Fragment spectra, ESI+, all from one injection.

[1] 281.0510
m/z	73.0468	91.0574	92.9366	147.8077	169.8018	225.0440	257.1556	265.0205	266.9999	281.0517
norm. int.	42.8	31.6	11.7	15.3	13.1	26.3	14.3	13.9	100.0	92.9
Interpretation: Likely siloxane background ion. RT = 0.6 min Energy setting: 35.

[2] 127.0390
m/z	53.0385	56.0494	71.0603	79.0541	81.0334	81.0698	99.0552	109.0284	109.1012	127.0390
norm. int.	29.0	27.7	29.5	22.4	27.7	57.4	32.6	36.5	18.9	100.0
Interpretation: Ion formula C6H7O3+; adduct and structure open. The spectrum may be mixed. RT = 0.3 min Energy setting: 35.

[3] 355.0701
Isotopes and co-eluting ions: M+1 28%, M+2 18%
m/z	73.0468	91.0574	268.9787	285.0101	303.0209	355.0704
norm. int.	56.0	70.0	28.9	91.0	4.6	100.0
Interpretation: Likely siloxane background ion. RT = 0.7 min Energy setting: 35.

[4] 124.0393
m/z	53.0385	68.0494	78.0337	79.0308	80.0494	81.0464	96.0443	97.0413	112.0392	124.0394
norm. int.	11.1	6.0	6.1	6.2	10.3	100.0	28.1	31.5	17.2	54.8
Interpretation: Likely formula C6H5NO2 ([M+H]+, ion C6H6NO2+). The spectrum may be mixed. RT = 0.6 min Energy setting: 35.

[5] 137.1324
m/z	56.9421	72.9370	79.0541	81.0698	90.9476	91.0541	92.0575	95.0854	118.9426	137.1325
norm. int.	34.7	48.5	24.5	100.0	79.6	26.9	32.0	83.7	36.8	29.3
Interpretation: Ion formula C10H17+; adduct and structure open. The spectrum may be mixed. RT = 0.2 min Energy setting: 35.

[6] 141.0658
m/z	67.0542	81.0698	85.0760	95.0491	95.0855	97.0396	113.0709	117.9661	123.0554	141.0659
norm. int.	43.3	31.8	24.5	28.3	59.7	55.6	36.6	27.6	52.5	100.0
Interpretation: Ion formula C6H9N2O2+; adduct and structure open. The spectrum may be mixed. RT = 0.2 min Energy setting: 35.
Peak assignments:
m/z 67.0542 C5H7+
m/z 85.0760 C4H9N2+
m/z 97.0396 C4H5N2O+
m/z 113.0709 C5H9N2O+
m/z 123.0554 C6H7N2O+
m/z 141.0659 C6H9N2O2+ (precursor)

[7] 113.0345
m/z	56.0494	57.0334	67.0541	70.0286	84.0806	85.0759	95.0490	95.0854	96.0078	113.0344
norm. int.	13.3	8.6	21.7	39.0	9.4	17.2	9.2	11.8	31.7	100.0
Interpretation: Tentatively Uracil, O=c1cc[nH]c(=O)[nH]1 (C4H4N2O2, [M+H]+). The spectrum may be mixed. RT = 0.4 min Energy setting: 35.

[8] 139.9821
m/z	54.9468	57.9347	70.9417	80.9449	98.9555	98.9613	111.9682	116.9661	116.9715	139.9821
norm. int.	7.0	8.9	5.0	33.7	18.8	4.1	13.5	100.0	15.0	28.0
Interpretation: Likely inorganic or metal-containing ion. The spectrum may be mixed. RT = 0.1 min Energy setting: 35.

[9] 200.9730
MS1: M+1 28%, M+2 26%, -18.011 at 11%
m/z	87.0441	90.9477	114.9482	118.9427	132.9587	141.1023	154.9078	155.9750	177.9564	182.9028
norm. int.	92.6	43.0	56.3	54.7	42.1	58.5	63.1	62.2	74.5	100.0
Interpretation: Unknown. RT = 0.8 min Energy setting: 35.

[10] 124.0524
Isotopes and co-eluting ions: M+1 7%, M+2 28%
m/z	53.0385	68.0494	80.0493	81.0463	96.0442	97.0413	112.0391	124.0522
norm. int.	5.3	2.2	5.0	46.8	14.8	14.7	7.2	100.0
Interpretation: Mass differences fit HCN to 97.0413, HNCO to 81.0463. Fragments with one fitting formula: 96.0442 C5H6NO+, 80.0493 C5H6N+, 53.0385 C4H5+. RT = 0.5 min Energy setting: 35.

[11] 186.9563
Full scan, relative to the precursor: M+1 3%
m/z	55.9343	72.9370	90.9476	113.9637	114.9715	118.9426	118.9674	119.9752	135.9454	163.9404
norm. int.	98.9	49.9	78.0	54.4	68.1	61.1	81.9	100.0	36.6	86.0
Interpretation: Likely inorganic or metal-containing ion. RT = 0.1 min Energy setting: 35.

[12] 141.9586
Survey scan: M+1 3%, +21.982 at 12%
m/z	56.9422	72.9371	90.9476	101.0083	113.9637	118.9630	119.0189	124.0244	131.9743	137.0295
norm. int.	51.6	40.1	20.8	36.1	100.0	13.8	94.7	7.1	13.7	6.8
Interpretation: Probably not a sample metabolite as such: iron adduct ion, FeC3H4NO2+. RT = 0.8 min Energy setting: 35.

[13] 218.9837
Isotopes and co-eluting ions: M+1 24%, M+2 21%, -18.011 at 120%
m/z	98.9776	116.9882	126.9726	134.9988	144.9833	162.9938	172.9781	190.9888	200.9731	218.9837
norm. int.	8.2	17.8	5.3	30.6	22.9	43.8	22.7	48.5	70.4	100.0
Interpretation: Mass differences fit H2O to 200.9731, CO to 190.9888, CH2O2 to 172.9781, C2H2O3 to 144.9833. RT = 0.8 min Energy setting: 35.

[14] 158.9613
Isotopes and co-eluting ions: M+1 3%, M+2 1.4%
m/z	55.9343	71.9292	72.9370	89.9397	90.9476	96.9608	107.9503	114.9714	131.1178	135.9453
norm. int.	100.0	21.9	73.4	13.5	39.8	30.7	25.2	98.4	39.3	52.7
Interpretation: Probably not a sample metabolite as such: iron adduct ion, FeC3H5NO3+. RT = 0.0 min Energy setting: 35.

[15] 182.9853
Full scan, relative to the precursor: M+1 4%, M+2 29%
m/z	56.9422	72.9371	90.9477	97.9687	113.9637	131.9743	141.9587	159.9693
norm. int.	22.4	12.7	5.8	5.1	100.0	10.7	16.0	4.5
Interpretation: Likely inorganic or metal-containing ion. RT = 0.0 min Energy setting: 35.

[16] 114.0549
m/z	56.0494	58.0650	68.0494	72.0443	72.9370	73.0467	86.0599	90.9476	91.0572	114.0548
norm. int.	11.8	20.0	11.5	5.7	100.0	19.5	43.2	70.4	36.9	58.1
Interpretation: Ion formula C5H8NO2+; adduct and structure open. A better scan would help confirm this. Much of the strong signal is not assigned to this ion. The spectrum may be mixed. RT = 0.3 min Energy setting: 35.

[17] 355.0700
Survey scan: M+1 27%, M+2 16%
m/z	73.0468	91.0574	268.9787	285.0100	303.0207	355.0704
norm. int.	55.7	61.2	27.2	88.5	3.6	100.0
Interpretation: Likely siloxane background ion. RT = 0.0 min Energy setting: 35.

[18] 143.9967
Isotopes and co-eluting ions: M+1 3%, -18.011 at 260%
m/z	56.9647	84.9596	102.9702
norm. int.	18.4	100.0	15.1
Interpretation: Likely inorganic or metal-containing ion. RT = 0.8 min Energy setting: 35.

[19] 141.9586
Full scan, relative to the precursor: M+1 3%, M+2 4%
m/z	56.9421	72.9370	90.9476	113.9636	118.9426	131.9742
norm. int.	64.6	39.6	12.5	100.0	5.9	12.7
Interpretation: Likely inorganic or metal-containing ion. RT = 0.0 min Energy setting: 35.

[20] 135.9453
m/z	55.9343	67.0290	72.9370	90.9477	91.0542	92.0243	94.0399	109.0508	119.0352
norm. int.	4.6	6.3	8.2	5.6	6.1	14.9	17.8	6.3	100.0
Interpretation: Unknown. The spectrum may be mixed. RT = 0.7 min Energy setting: 35.

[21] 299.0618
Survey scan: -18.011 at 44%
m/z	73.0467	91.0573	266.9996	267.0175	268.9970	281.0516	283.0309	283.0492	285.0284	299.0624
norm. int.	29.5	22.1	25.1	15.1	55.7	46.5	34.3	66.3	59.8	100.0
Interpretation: Mass differences fit H2O to 281.0516. RT = 0.0 min Energy setting: 35.

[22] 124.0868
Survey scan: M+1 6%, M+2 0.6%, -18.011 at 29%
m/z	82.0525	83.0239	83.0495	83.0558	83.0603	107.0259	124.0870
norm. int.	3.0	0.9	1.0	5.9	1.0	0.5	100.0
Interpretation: Ion formula C6H10N3+; adduct and structure open. A better scan would help confirm this. RT = 0.0 min Energy setting: 35.

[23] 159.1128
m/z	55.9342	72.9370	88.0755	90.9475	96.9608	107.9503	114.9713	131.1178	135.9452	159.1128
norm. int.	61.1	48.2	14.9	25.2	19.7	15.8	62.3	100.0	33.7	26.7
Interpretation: Tentatively 4-(2-hydroxyethyl)piperazine-1-carbaldehyde, O=CN1CCN(CCO)CC1 or a related isomer (C7H14N2O2, [M+H]+). Much of the strong signal is not assigned to this ion. The spectrum may be mixed. RT = 0.1 min Energy setting: 35.

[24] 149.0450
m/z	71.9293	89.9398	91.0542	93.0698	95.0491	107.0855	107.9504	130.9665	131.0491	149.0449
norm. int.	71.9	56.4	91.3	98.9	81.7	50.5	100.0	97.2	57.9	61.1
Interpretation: Tentative composition C5H9O5+. The call may need more than this one scan. Much of the strong signal is not assigned to this ion. The spectrum may be mixed. RT = 0.3 min Energy setting: 35.

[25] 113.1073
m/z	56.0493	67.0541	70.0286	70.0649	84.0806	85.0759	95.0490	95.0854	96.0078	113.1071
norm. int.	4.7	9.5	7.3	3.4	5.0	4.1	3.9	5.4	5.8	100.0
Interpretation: Likely formula C6H12N2 ([M+H]+, ion C6H13N2+). The spectrum may be mixed. RT = 0.1 min Energy setting: 35.

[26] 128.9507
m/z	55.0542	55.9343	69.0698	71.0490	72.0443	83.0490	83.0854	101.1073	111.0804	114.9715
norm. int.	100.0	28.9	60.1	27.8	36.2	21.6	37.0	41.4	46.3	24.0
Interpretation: Tentative composition C2H3Cl2O2+. The call may need more than this one scan. Much of the strong signal is not assigned to this ion. The spectrum may be mixed. RT = 0.1 min Energy setting: 35.

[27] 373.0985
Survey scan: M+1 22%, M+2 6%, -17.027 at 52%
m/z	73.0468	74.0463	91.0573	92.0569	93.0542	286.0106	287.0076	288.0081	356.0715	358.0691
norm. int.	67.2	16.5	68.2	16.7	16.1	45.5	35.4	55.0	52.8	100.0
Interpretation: Mass differences fit NH3 to 356.0715. Fragments with one fitting formula: 93.0542 C3H9O3+. RT = 0.3 min Energy setting: 35.

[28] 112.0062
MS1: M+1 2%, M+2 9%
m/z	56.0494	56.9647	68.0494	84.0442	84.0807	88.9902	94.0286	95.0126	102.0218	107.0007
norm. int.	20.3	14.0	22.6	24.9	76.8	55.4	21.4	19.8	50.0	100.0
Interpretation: Unassigned. RT = 0.8 min Energy setting: 35.

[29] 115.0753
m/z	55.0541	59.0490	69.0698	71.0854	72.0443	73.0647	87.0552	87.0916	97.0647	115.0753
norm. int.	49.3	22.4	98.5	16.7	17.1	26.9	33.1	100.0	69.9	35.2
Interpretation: Likely formula C6H10O2 ([M+H]+, ion C6H11O2+). The spectrum may be mixed. RT = 0.1 min Energy setting: 35.
Peak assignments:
m/z 55.0541 C4H7+
m/z 59.0490 C3H7O+
m/z 69.0698 C5H9+
m/z 71.0854 C5H11+
m/z 73.0647 C4H9O+
m/z 97.0647 C6H9O+
m/z 115.0753 C6H11O2+ (precursor)
Candidates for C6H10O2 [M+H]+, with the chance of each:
3-hexenoic acid, CCC=CCC(=O)O: 0.10
4-methyl-4-pentenoic acid, C=C(C)CCC(=O)O: 0.08
5-Hexanolide, CC1CCCC(=O)O1: 0.04
4-ethyl-4-methyloxetan-2-one, CCC1(C)CC(=O)O1: 0.03
something else: 0.75

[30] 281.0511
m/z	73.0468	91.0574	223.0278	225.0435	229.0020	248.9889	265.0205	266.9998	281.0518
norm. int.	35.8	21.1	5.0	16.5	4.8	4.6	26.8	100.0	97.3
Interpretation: Likely siloxane background ion. RT = 0.0 min Energy setting: 35.

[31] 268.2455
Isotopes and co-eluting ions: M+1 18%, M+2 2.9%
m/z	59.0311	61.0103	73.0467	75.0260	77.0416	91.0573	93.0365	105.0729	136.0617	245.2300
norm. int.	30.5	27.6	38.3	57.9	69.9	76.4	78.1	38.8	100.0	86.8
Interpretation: No confident match or formula. RT = 0.7 min Energy setting: 35.

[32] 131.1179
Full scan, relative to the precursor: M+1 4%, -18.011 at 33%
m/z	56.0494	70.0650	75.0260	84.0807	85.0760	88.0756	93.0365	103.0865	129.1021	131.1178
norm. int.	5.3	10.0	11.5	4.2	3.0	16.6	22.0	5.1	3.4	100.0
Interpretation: Ion formula C6H15N2O+; adduct and structure open. May be an in-source fragment. RT = 0.4 min Energy setting: 35.
Peak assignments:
m/z 56.0494 C3H6N+
m/z 70.0650 C4H8N+
m/z 84.0807 C5H10N+
m/z 85.0760 C4H9N2+
m/z 88.0756 C4H10NO+
m/z 103.0865 C4H11N2O+
m/z 131.1178 C6H15N2O+ (precursor)

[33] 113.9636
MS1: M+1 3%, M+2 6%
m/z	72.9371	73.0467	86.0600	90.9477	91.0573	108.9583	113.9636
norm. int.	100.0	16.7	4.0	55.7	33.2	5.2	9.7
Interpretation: Probably not a sample metabolite as such: iron adduct ion, FeC2H4NO+. RT = 0.0 min Energy setting: 35.

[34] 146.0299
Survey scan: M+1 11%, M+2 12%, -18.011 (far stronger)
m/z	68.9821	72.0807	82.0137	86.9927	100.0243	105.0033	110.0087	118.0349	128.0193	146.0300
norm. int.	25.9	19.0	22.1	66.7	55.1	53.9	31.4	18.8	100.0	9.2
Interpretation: Probably not a sample metabolite as such: magnesium adduct ion, MgC3H8NO4+. RT = 0.8 min Energy setting: 35.

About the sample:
Sample origin: Homo sapiens
Mass spectrometer: Thermo Orbitrap Fusion Lumos Tribrid
Method: reversed-phase positive mode
Clinical group: leukemia
Material: pre-infusion CD19 CAR-T cells
This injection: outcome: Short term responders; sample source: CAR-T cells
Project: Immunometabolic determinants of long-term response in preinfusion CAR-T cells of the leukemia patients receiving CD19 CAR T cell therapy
